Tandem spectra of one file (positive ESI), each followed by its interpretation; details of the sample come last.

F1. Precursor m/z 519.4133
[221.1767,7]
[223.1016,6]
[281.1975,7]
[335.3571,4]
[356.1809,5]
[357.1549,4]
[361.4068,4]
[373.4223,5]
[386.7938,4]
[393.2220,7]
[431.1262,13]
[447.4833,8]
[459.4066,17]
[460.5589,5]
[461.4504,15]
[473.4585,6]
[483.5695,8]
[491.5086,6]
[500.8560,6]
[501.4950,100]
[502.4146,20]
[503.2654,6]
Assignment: Best ion formula, uncertain: C31H55N2O4+. A better scan would help confirm this. It comes off at 49.4 min.

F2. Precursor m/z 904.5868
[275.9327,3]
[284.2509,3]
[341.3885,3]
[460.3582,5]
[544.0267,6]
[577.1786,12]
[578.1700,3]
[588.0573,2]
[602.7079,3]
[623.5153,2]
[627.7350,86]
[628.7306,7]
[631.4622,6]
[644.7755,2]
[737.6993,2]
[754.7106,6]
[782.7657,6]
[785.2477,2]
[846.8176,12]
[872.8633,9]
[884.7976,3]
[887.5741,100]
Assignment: Best ion formula, uncertain: C47H87NO13P+. A better scan would help confirm this. Some main peaks are unassigned, so the spectrum may be mixed. It comes off at 50.0 min.

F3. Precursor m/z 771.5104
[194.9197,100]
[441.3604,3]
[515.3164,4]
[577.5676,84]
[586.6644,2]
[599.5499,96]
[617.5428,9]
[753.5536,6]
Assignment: Best ion formula, uncertain: C42H76O10P+. A better scan would help confirm this. Some main peaks are unassigned, so the spectrum may be mixed. It comes off at 49.8 min.

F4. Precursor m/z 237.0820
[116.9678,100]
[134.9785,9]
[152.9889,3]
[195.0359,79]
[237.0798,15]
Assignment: Reads as calcium adduct ion (CaC8H21O3S+). It comes off at 49.7 min.

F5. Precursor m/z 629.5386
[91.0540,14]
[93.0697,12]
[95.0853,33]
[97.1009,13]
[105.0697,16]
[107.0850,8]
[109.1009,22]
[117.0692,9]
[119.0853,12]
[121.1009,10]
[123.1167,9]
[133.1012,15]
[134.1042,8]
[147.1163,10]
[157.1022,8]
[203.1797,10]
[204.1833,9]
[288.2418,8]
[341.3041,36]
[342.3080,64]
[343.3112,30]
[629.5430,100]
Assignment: Best ion formula, uncertain: C41H71O4+. The selected precursor is its M+2 isotope peak. It comes off at 50.1 min.

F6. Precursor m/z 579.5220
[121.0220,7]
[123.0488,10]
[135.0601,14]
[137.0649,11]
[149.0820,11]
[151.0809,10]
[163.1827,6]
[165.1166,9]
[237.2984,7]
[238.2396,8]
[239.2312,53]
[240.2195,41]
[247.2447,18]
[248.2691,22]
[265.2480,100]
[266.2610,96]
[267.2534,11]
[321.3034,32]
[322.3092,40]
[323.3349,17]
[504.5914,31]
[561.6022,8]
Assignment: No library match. No formula scored well. Small ions: 149.0820 C7H9N4+. It comes off at 49.9 min.

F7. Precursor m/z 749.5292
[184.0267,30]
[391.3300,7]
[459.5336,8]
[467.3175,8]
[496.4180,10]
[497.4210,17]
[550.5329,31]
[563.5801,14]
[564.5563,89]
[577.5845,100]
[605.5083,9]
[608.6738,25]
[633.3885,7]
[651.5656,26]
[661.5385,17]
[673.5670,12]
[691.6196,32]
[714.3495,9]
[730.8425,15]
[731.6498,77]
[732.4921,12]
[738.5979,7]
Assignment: Best ion formula, uncertain: C40H78O10P+. A better scan would help confirm this. It comes off at 49.9 min.

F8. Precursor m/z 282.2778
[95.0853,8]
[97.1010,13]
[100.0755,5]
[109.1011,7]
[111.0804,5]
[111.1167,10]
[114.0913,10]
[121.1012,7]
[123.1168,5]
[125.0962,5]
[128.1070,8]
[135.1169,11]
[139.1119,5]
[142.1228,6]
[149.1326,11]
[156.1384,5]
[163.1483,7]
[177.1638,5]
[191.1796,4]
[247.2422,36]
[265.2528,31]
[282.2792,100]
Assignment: Tentatively the lipid FA 18:1 amide (C18H35NO, [M+H]+). It comes off at 50.0 min.
Fragment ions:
  95.0853: C7H11+
  97.1010: C7H13+
  100.0755: C5H10NO+
  109.1011: C8H13+
  111.0804: C7H11O+
  111.1167: C8H15+
  114.0913: C6H12NO+
  121.1012: C9H13+
  123.1168: C9H15+
  125.0962: C8H13O+
  128.1070: C7H14NO+
  135.1169: C10H15+
  139.1119: C9H15O+
  142.1228: C8H16NO+
  149.1326: C11H17+
  156.1384: C9H18NO+
  247.2422: C18H31+ (loss of H2O + NH3)
  265.2528: C18H33O+ (loss of NH3)
  282.2792: C18H36NO+ (precursor)

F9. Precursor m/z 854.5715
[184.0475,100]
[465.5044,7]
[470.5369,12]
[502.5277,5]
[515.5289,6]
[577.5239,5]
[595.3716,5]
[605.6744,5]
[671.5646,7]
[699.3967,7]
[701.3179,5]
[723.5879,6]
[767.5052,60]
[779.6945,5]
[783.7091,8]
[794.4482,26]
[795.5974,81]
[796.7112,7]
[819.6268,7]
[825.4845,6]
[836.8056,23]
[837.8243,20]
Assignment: Best ion formula, uncertain: C43H85NO13P+. Some main peaks are unassigned, so the spectrum may be mixed. It comes off at 49.4 min.

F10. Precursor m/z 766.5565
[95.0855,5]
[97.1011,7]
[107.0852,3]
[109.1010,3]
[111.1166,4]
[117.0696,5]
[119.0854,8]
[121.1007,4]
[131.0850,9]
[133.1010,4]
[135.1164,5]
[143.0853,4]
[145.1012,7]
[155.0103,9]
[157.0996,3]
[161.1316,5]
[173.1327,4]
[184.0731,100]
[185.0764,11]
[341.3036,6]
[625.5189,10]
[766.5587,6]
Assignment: Best ion formula, uncertain: C40H81NO10P+. A better scan would help confirm this. It comes off at 49.7 min.
Fragment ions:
  95.0855: C7H11+
  97.1011: C7H13+
  111.1166: C8H15+
  117.0696: C9H9+
  119.0854: C9H11+
  131.0850: C10H11+
  133.1010: C10H13+
  135.1164: C10H15+
  143.0853: C11H11+
  145.1012: C11H13+
  155.0103: C3H8O5P+
  161.1316: C12H17+
  184.0731: C5H15NO4P+
  341.3036: C21H41O3+
  766.5587: C40H81NO10P+ (precursor)

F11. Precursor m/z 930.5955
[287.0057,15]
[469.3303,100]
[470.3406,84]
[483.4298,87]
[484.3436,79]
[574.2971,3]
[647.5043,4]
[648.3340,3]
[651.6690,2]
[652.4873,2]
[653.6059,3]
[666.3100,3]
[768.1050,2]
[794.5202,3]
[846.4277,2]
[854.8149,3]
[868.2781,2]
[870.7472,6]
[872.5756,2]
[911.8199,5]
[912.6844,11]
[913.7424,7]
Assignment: Best ion formula, uncertain: C49H87NO13P+. The selected precursor is its M+2 isotope peak. It comes off at 49.6 min.

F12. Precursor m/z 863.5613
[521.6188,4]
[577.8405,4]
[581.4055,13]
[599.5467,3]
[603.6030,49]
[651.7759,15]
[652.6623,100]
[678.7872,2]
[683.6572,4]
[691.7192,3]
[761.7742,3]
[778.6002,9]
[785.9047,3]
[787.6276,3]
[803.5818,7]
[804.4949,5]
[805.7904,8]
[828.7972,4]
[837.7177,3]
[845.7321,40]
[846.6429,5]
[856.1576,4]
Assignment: Best ion formula, uncertain: C45H84O13P+. This ion alone may not settle the call. Some main peaks are unassigned, so the spectrum may be mixed. It comes off at 49.8 min.

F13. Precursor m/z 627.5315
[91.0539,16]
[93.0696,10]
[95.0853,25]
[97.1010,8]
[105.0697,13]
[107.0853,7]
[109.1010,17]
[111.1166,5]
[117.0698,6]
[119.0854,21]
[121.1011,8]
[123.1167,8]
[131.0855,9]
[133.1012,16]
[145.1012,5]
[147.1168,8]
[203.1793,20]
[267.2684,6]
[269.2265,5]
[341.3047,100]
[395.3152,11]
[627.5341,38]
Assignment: Best ion formula, uncertain: C41H71O4+. It comes off at 49.9 min.
Fragment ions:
  91.0539: C7H7+
  93.0696: C7H9+
  95.0853: C7H11+
  97.1010: C7H13+
  105.0697: C8H9+
  107.0853: C8H11+
  109.1010: C8H13+
  111.1166: C8H15+
  117.0698: C9H9+
  119.0854: C9H11+
  121.1011: C9H13+
  123.1167: C9H15+
  131.0855: C10H11+
  133.1012: C10H13+
  145.1012: C11H13+
  147.1168: C11H15+
  203.1793: C15H23+
  267.2684: C18H35O+
  269.2265: C20H29+
  341.3047: C21H41O3+
  395.3152: C24H43O4+
  627.5341: C41H71O4+ (precursor)

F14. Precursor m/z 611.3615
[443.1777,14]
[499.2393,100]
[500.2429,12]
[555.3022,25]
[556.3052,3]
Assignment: Best ion formula, uncertain: C40H52O3P+. Likely class: Benzene and substituted derivatives. It comes off at 49.8 min.
Fragment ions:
  443.1777: C28H28O3P+
  499.2393: C32H36O3P+
  555.3022: C36H44O3P+ (loss of C4H8)
Ranked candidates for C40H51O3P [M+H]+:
  10% CC(C)(C)c1ccc(OP(Oc2ccc(-c3ccccc3)cc2)Oc2ccc(C(C)(C)C)cc2C(C)(C)C)c(C(C)(C)C)c1 (in silico)
  90% none of these

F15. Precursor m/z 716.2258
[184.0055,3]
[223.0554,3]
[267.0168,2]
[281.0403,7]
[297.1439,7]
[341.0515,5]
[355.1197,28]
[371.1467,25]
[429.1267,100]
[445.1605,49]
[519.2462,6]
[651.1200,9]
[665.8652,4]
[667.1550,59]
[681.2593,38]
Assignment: Likely siloxane background ion. A better scan would help confirm this. It comes off at 49.7 min.

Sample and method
Organism: Homo sapiens
MS platform: LTQ Orbitrap Velos
Study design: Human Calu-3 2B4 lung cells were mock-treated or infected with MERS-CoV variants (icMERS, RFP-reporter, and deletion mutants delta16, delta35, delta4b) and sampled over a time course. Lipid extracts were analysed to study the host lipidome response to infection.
This injection: treatment: MERS-CoV delta35 mutant infection; method: lipidomics, positive mode; time: 7 hours; material: Calu-3 2B4 cells
Study: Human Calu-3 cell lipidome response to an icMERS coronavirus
